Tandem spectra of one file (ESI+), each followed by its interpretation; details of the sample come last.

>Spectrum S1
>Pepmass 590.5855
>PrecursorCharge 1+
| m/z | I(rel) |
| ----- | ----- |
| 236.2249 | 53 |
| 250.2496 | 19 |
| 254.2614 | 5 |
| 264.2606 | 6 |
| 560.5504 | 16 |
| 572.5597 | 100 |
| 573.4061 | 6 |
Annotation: Tentative composition C39H76NO2+. Some main peaks are unassigned, so the spectrum may be mixed. RT = 24.0 min

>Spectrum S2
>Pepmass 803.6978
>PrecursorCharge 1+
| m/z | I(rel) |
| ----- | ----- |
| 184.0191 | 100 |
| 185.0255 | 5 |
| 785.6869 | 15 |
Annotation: Tentative composition C46H96N2O6P+. This scan alone may not settle the call. RT = 24.0 min

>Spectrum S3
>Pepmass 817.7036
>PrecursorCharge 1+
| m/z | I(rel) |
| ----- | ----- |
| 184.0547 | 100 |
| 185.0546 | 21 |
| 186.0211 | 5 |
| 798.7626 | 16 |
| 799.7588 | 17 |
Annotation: Tentative composition C47H96N2O6P+. What was isolated is the M+2 isotope of that ion. RT = 24.1 min

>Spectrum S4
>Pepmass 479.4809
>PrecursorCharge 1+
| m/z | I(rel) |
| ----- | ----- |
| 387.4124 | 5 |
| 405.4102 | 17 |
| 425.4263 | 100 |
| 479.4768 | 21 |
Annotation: Tentative composition C32H63O2+. This ion alone may not settle the call. Some main peaks are unassigned, so the spectrum may be mixed. RT = 24.1 min

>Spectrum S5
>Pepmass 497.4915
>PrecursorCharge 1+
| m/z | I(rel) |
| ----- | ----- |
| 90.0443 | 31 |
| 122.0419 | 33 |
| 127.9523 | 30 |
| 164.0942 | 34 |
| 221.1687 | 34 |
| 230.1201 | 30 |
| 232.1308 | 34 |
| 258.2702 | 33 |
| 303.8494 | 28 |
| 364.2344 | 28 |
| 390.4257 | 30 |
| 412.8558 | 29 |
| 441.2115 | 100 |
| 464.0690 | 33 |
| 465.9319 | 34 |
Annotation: Tentative composition C32H65O3+. This scan alone may not settle the call. RT = 24.1 min

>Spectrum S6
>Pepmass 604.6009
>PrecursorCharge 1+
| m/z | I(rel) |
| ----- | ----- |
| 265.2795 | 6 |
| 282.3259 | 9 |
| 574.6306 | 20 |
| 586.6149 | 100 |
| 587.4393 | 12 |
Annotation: Tentative composition C40H78NO2+. This scan alone may not settle the call. Some main peaks are unassigned, so the spectrum may be mixed. RT = 24.3 min

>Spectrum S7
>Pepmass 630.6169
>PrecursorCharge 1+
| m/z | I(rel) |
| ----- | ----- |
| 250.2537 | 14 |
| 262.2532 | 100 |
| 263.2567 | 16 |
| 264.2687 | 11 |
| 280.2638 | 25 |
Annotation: Tentatively the lipid Cer 42:2;O2 (C42H81NO3, [M+H-H2O]+). RT = 24.4 min.
Peak assignments: 250.2537: C17H32N+; 262.2532: C18H32N+; 264.2687: C18H34N+; 280.2638: C18H34NO+

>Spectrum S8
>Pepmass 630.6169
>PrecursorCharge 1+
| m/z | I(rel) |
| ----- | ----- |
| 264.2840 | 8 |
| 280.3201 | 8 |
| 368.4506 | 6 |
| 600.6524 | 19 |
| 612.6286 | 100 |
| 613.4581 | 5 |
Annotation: Likely inorganic or metal-containing ion. RT = 24.4 min

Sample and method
Organism: Homo sapiens
Extract: modified Folch chloroform/methanol
Method: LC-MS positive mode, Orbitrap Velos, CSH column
Material: plasma
Project: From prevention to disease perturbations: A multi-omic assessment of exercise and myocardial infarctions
